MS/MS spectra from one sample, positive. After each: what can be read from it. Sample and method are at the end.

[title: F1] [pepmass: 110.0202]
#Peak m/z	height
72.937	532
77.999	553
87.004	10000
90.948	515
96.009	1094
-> Likely magnesium adduct ion: MgC2H4N3O+. Confidence 0.92. RT = 14.0 min

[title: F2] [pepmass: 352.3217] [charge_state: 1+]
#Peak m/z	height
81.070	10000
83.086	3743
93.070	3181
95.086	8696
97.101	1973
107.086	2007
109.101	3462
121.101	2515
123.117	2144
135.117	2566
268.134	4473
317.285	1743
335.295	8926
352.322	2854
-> Tentatively the lipid FA 22:3 (C22H38O2, [M+NH4]+). Confidence 0.63. RT = 14.1 min.
Annotated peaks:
352.322: C22H42NO2+ (precursor)
335.295: C22H39O2+ loss of NH3
317.285: C22H37O+ loss of H2O + NH3
135.117: C10H15+
123.117: C9H15+
121.101: C9H13+
109.101: C8H13+
107.086: C8H11+
97.101: C7H13+
95.086: C7H11+
93.070: C7H9+
83.086: C6H11+
81.070: C6H9+

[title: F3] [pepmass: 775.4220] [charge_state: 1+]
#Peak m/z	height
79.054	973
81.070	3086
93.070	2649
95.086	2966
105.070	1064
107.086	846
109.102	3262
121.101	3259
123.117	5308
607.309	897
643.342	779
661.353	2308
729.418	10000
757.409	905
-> Neutral losses: CH2O2 to 729.418. By mass alone: 123.117 C9H15+, 121.101 C9H13+, 109.102 C8H13+, 107.086 C8H11+, 105.070 C8H9+, 95.086 C7H11+, 93.070 C7H9+, 81.070 C6H9+, 79.054 C6H7+. RT = 14.1 min

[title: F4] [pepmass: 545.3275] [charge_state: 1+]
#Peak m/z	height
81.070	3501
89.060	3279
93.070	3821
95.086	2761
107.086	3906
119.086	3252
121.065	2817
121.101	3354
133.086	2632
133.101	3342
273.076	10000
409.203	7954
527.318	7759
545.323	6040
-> Neutral losses: H2O to 527.318. By mass alone: 133.101 C10H13+, 133.086 C6H13O3+, 121.101 C9H13+, 121.065 C8H9O+, 119.086 C9H11+, 107.086 C8H11+, 95.086 C7H11+, 93.070 C7H9+, 89.060 C4H9O2+, 81.070 C6H9+. RT = 14.1 min

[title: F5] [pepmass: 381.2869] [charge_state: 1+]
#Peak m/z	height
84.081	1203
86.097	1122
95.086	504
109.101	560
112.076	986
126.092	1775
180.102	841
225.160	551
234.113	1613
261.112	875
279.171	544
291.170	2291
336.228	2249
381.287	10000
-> Neutral losses: C2H7N to 336.228. By mass alone: 126.092 C7H12NO+, 112.076 C6H10NO+, 109.101 C8H13+, 95.086 C7H11+, 86.097 C5H12N+, 84.081 C5H10N+. Formula candidates: C20H37N4O3+ (score 0.11, explains 79%). RT = 14.1 min

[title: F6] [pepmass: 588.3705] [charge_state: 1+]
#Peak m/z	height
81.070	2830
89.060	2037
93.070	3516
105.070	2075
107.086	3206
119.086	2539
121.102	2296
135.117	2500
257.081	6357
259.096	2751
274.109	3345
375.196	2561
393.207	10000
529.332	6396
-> By mass alone: 135.117 C10H15+, 121.102 C9H13+, 119.086 C9H11+, 107.086 C8H11+, 105.070 C8H9+, 93.070 C7H9+, 89.060 C4H9O2+, 81.070 C6H9+. Formula candidates: C37H50NO5+ (score 0.24, explains 100%). RT = 14.2 min

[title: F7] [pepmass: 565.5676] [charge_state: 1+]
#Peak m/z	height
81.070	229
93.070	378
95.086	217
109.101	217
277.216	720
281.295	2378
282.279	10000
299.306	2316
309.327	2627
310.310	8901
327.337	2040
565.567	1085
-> Likely N-[2-(hexadecanoylamino)ethyl]octadecanamide, CCCCCCCCCCCCCCCCCC(=O)NCCNC(=O)CCCCCCCCCCCCCCC or a close isomer (C36H72N2O2, [M+H]+). Confidence 0.73. RT = 14.2 min.
Ranked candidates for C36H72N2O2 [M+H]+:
N-[2-(hexadecanoylamino)ethyl]octadecanamide, CCCCCCCCCCCCCCCCCC(=O)NCCNC(=O)CCCCCCCCCCCCCCC, p=0.73
not listed, p=0.27
Annotated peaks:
565.567: C36H73N2O2+ (precursor)
327.337: C20H43N2O+
310.310: C20H40NO+
309.327: C20H41N2+
299.306: C18H39N2O+
282.279: C18H36NO+
281.295: C18H37N2+
277.216: C18H29O2+

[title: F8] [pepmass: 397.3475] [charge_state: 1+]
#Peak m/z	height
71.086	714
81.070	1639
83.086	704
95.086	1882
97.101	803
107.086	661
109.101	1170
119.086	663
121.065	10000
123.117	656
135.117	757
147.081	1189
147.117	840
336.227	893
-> Ion C28H45O+, likely [M+H]+ of C28H44O; structure open. Confidence 0.73. RT = 14.3 min.
Ranked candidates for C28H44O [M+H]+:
CC(C)C(C)CCC(C)C1CCC2C3CCC4=CC(=O)C=CC4(C)C3CCC12C (in silico), p=0.10
CCC(CCC(C)C1CCC2C1CCC1C2CCC2=CC(=O)C=CC21C)C(C)C, p=0.06
not listed, p=0.84
Annotated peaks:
147.117: C11H15+
147.081: C10H11O+
135.117: C10H15+
123.117: C9H15+
121.065: C8H9O+
119.086: C9H11+
109.101: C8H13+
107.086: C8H11+
97.101: C7H13+
95.086: C7H11+
83.086: C6H11+
81.070: C6H9+
71.086: C5H11+

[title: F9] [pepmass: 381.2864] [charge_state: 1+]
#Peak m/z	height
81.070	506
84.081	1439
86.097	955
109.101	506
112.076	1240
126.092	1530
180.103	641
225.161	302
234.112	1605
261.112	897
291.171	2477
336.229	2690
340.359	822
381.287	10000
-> Tentative composition C20H37N4O3+. A better scan would help confirm this. Confidence 0.72. RT = 14.3 min.
Ranked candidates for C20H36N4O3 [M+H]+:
CCCCN1C(=O)C(CC(=O)NCCCN(C)C)CC(C(=O)N(C)C)=C1C, p=0.37
not listed, p=0.63
Annotated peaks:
381.287: C20H37N4O3+ (precursor)
336.229: C18H30N3O3+ loss of C2H7N
180.103: C10H14NO2+
126.092: C7H12NO+
112.076: C6H10NO+
109.101: C8H13+
86.097: C5H12N+
84.081: C5H10N+
81.070: C6H9+

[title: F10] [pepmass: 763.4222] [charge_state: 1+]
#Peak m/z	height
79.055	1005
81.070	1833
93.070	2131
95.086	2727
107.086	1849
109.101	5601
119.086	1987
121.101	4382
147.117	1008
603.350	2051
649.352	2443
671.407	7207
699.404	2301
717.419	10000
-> Neutral losses: CH2O2 to 717.419. By mass alone: 147.117 C11H15+, 121.101 C9H13+, 119.086 C9H11+, 109.101 C8H13+, 107.086 C8H11+, 95.086 C7H11+, 93.070 C7H9+, 81.070 C6H9+, 79.055 C6H7+. RT = 14.4 min

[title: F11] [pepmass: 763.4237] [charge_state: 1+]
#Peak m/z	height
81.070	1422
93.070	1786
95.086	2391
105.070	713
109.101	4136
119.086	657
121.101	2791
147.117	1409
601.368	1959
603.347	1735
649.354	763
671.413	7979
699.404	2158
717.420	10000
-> Neutral losses: CH2O2 to 717.420. By mass alone: 147.117 C11H15+, 121.101 C9H13+, 119.086 C9H11+, 109.101 C8H13+, 105.070 C8H9+, 95.086 C7H11+, 93.070 C7H9+, 81.070 C6H9+. RT = 14.4 min

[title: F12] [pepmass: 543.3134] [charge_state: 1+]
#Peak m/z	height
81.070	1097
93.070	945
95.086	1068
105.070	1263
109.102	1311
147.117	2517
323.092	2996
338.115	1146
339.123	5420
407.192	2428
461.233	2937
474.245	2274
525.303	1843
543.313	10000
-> Neutral losses: H2O to 525.303. By mass alone: 147.117 C11H15+, 109.102 C8H13+, 105.070 C8H9+, 95.086 C7H11+, 93.070 C7H9+, 81.070 C6H9+. Formula candidates: C35H43O5+ (score 0.45, explains 80%). RT = 14.4 min

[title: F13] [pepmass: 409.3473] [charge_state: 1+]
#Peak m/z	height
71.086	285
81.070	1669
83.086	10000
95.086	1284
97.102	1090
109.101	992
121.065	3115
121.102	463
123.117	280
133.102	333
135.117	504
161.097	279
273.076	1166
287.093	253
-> Tentatively CCC(C=CC(C)C1CCC2C3CCC4=CC(=O)C=CC4(C)C3CCC12C)C(C)C (C29H44O, [M+H]+). Confidence 0.52. RT = 14.4 min.
Ranked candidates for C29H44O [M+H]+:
CCC(C=CC(C)C1CCC2C3CCC4=CC(=O)C=CC4(C)C3CCC12C)C(C)C, p=0.52
CCC(C=CC(C)C1CCC2C3CCC4=CC=CC(=O)C4(C)C3CCC12C)C(C)C, p=0.07
CCC(C=CC(C)C1CCC2C3CC(=O)C4=CC=CCC4(C)C3CCC12C)C(C)C, p=0.04
not listed, p=0.37
Annotated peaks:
135.117: C10H15+
121.102: C9H13+
121.065: C8H9O+
109.101: C8H13+
97.102: C7H13+
95.086: C7H11+
83.086: C6H11+
81.070: C6H9+

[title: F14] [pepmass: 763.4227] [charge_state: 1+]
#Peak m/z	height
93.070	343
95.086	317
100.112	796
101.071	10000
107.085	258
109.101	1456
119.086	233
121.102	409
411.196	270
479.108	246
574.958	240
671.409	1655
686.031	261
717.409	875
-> By mass alone: 109.101 C8H13+, 101.071 C4H9N2O+, 100.112 C6H14N+. RT = 14.5 min

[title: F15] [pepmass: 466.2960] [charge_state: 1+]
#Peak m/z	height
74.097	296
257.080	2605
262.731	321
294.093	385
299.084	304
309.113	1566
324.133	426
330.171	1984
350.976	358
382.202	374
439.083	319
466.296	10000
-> Tentative composition C29H40NO4+. Confidence 0.68. RT = 14.5 min.
Annotated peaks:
466.296: C29H40NO4+ (precursor)
382.202: C23H28NO4+ loss of C6H12
330.171: C19H24NO4+
309.113: C19H17O4+
257.080: C15H13O4+
74.097: C4H12N+

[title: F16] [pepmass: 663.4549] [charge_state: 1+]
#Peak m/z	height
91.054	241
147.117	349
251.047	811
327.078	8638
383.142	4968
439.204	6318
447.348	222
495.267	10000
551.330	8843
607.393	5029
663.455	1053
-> Neutral losses: C4H8 to 607.393. Formula candidates: C42H64O4P+ (score 0.60, explains 100%). If right, neutral C42H63O4P, [M+H]+. Assuming C42H64O4P+: assigned ions: 607.393 C38H56O4P+, 551.330 C34H48O4P+, 495.267 C30H40O4P+, 439.204 C26H32O4P+, 383.142 C22H24O4P+, 327.078 C18H16O4P+, 251.047 C12H12O4P+. RT = 14.6 min

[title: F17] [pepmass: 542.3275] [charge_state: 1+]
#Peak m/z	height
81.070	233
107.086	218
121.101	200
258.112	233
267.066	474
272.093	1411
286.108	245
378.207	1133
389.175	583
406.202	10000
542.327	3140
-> Formula candidates: C35H44NO4+ (score 0.58, explains 95%). Assuming C35H44NO4+: fragment formulas: 406.202 C25H28NO4+, 389.175 C25H25O4+, 378.207 C24H28NO3+, 272.093 C15H14NO4+, 267.066 C16H11O4+. RT = 14.6 min

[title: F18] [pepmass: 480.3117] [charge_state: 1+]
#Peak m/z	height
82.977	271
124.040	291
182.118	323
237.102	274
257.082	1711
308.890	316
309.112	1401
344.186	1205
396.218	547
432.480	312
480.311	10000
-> Formula candidates: C30H42NO4+ (score 0.83, explains 72%). If right, neutral C30H41NO4, [M+H]+. Assuming C30H42NO4+: peaks explained: 396.218 C24H30NO4+, 344.186 C20H26NO4+, 309.112 C19H17O4+, 257.082 C15H13O4+, 182.118 C10H16NO2+, 124.040 C6H6NO2+. RT = 14.7 min

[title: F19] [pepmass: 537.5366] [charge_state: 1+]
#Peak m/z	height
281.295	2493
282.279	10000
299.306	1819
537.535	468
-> Likely N-[2-(hexadecanoylamino)ethyl]hexadecanamide, CCCCCCCCCCCCCCCC(=O)NCCNC(=O)CCCCCCCCCCCCCCC or a close isomer (C34H68N2O2, [M+H]+). Confidence 0.73. RT = 14.9 min.
Ranked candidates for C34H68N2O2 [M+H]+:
N-[2-(hexadecanoylamino)ethyl]hexadecanamide, CCCCCCCCCCCCCCCC(=O)NCCNC(=O)CCCCCCCCCCCCCCC, p=0.73
2-hexyl-N-[2-(2-hexyldecanoylamino)ethyl]decanamide, CCCCCCCCC(CCCCCC)C(=O)NCCNC(=O)C(CCCCCC)CCCCCCCC, p=0.04
not listed, p=0.23
Annotated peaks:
537.535: C34H69N2O2+ (precursor)
299.306: C18H39N2O+
282.279: C18H36NO+
281.295: C18H37N2+

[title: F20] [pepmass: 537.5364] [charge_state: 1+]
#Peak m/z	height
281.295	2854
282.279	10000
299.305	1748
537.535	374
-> Likely N-[2-(hexadecanoylamino)ethyl]hexadecanamide, CCCCCCCCCCCCCCCC(=O)NCCNC(=O)CCCCCCCCCCCCCCC or a close isomer (C34H68N2O2, [M+H]+). Confidence 0.73. RT = 15.0 min.
Ranked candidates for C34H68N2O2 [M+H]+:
N-[2-(hexadecanoylamino)ethyl]hexadecanamide, CCCCCCCCCCCCCCCC(=O)NCCNC(=O)CCCCCCCCCCCCCCC, p=0.73
2-hexyl-N-[2-(2-hexyldecanoylamino)ethyl]decanamide, CCCCCCCCC(CCCCCC)C(=O)NCCNC(=O)C(CCCCCC)CCCCCCCC, p=0.04
not listed, p=0.23
Annotated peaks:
537.535: C34H69N2O2+ (precursor)
299.305: C18H39N2O+
282.279: C18H36NO+
281.295: C18H37N2+

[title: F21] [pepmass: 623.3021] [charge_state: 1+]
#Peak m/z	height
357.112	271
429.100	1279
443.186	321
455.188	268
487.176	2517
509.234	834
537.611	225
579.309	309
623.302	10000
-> Formula candidates: C39H43O7+ (score 0.24, explains 92%). RT = 15.1 min

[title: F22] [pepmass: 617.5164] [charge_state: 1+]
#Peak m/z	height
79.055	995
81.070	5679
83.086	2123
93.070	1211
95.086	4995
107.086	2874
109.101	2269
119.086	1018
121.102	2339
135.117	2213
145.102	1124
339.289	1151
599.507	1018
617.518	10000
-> Tentative composition C39H69O5+. Confidence 0.70. RT = 15.3 min.
Annotated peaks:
617.518: C39H69O5+ (precursor)
599.507: C39H67O4+ loss of H2O
339.289: C21H39O3+
145.102: C11H13+
135.117: C10H15+
121.102: C9H13+
119.086: C9H11+
109.101: C8H13+
107.086: C8H11+
95.086: C7H11+
93.070: C7H9+
83.086: C6H11+
81.070: C6H9+
79.055: C6H7+

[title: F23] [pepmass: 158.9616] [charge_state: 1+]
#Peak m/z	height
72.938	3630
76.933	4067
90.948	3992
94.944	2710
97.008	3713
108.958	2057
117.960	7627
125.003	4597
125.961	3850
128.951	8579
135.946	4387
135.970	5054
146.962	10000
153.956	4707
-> Reads as inorganic or metal-containing ion. Confidence 0.80. RT = 15.5 min

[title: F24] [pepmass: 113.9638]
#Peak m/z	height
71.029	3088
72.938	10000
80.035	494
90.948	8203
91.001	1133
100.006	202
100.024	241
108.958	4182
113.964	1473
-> Likely iron adduct ion: FeC2H4NO+. Confidence 0.97. RT = 15.6 min

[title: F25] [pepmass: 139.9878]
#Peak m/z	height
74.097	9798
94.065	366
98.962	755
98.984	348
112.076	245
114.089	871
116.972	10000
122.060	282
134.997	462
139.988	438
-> Reads as inorganic or metal-containing ion. A better scan would help confirm this. Confidence 0.78. RT = 15.6 min

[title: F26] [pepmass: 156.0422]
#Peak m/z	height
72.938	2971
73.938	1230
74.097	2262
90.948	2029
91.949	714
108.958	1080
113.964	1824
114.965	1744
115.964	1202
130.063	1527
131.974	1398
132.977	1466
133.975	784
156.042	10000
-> Reads as inorganic or metal-containing ion. A better scan would help confirm this. Confidence 0.78. RT = 15.7 min

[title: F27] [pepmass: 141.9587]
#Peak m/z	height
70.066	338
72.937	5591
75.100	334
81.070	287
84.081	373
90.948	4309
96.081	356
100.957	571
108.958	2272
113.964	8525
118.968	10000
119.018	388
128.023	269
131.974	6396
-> Reads as inorganic or metal-containing ion. Confidence 0.80. RT = 15.7 min

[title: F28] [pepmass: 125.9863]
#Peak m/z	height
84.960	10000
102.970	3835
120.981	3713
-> Likely calcium adduct ion: CaC3H4NO2+. Confidence 0.65. RT = 15.7 min

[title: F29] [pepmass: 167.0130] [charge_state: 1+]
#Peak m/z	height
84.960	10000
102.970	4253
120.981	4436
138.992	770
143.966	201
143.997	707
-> Reads as inorganic or metal-containing ion. Confidence 0.80. RT = 15.7 min

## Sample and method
Mass spectrometer: Q Exactive
Method: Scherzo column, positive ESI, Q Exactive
Run type: blank
Dataset: Tomato Endophyte Positive Mode
MassIVE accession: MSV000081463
